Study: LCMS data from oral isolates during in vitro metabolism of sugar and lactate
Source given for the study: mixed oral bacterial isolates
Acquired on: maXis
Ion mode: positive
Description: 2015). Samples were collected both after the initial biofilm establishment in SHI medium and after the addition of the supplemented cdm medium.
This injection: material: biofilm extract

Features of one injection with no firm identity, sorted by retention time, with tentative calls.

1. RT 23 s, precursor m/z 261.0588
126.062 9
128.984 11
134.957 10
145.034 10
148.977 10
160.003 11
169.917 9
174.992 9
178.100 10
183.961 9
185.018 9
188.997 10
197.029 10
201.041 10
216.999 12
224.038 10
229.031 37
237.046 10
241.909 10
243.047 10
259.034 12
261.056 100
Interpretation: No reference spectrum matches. Formula: undetermined. Neutral losses: H2O to 243.047, CH4O to 229.031.

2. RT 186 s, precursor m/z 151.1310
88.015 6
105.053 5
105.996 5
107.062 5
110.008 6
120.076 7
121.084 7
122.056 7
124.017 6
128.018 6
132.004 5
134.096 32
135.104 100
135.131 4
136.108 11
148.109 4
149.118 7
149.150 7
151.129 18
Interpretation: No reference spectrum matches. Formula: undetermined. Small ions: 121.084 C5H13O3+.

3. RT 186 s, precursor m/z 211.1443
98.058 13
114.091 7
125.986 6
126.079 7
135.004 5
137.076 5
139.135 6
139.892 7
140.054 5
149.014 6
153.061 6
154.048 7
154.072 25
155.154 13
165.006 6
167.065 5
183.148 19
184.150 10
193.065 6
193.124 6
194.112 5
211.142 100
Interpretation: [M+H]+ of C11H18N2O2; a weak lead is Cyclo(proline-leucine), CC(C)CC1NC(=O)C2CCCN2C1=O or something close to it.

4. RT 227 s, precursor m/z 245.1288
95.086 11 C7H11+
98.061 22 C5H8NO+
103.054 12 C8H7+
105.067 11 C3H9N2O2+
120.081 47 C8H10N+
128.979 10
133.009 9
137.071 10 C7H9N2O+
151.948 10
152.059 9
153.060 8
154.073 50
172.072 11
172.113 20 C12H14N+
176.965 10
180.172 10
190.137 9
210.132 8
217.132 26 C13H17N2O+
232.913 9
243.236 8
245.127 100 C14H17N2O2+ (precursor)
Interpretation: C14H17N2O2+; most likely C14H16N2O2 as [M+H]+. No structure assigned. Class: Carboxylic acids and derivatives.
Ranked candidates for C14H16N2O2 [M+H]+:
  cyclo(L-Phe-D-Pro), O=C1NC(Cc2ccccc2)C(=O)N2CCCC12 24%
  not listed 76%

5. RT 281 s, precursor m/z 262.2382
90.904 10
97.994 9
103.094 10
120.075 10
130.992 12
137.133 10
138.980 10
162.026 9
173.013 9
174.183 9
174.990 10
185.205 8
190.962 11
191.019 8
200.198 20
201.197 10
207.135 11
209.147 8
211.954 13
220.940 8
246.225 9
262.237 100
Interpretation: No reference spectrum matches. Formula: undetermined. Small ions: 174.183 C10H24NO+.

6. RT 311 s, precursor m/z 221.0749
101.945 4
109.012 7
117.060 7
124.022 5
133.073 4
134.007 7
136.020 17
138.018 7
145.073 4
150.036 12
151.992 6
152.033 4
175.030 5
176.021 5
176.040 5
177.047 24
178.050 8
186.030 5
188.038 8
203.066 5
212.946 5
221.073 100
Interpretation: Likely 2-(4-Morpholinyl)benzothiazole, c1ccc2sc(N3CCOCC3)nc2c1 (C11H12N2OS, [M+H]+).

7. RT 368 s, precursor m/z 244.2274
100.075 6 C5H10NO+
104.949 7
120.075 6
135.075 5
140.002 6
141.938 7
148.907 7
165.930 6
174.990 6
180.178 6
196.209 5
197.980 8
202.209 6
208.170 8
222.902 5
226.181 16
226.215 100 C14H28NO+
227.175 8
227.217 15
228.208 6
228.219 5
244.226 34 C14H30NO2+ (precursor)
Interpretation: Tentative composition C14H30NO2+.

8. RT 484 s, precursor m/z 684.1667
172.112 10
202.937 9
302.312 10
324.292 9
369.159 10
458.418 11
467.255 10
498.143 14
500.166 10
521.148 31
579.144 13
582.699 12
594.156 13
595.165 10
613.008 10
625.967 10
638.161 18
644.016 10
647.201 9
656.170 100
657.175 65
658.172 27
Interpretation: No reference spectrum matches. Formula: undetermined. Neutral losses: CO to 656.170, CH2O2 to 638.161.

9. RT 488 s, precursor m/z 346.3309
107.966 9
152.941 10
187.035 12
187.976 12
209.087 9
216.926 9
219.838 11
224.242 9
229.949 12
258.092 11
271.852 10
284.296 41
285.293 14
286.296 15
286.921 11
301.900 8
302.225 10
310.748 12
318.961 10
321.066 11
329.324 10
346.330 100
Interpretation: Tentative composition C20H44NO3+. This scan alone may not settle the call.

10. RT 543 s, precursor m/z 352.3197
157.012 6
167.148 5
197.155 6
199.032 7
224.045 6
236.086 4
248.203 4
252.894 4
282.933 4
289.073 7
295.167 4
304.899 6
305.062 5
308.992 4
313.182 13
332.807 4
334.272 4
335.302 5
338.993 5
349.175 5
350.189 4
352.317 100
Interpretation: Tentative composition C20H43NNaO2+. Another ion of the same compound would help confirm this.

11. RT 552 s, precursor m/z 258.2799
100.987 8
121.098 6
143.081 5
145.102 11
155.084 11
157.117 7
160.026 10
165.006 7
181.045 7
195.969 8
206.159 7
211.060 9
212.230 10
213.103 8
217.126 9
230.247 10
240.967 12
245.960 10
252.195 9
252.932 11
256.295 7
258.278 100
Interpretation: Tentative composition C16H36NO+. This scan alone may not settle the call.

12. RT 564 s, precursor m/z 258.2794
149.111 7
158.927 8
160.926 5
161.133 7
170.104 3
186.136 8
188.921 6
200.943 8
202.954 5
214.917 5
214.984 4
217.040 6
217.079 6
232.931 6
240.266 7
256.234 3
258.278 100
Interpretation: Tentative composition C16H36NO+. This scan alone may not settle the call.

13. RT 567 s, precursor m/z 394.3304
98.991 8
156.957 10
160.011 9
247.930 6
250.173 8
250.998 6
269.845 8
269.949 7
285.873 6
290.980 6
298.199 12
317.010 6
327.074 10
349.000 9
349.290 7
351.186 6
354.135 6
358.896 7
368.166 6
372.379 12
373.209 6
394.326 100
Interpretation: Tentative composition C22H45NNaO3+. Another ion of the same compound would help confirm this.

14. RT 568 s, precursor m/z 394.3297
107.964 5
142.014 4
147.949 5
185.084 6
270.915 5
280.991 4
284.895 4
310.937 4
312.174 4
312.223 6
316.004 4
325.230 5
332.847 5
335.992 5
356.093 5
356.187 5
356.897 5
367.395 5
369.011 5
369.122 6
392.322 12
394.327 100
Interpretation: Tentative composition C22H45NNaO3+. Another ion of the same compound would help confirm this.

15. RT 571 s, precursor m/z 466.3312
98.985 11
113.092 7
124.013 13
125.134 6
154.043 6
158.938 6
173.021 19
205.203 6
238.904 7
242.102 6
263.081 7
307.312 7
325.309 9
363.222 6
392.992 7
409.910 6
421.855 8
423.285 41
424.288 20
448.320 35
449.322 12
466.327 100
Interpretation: The ion is C23H49NO6P+. This scan alone may not settle the call.
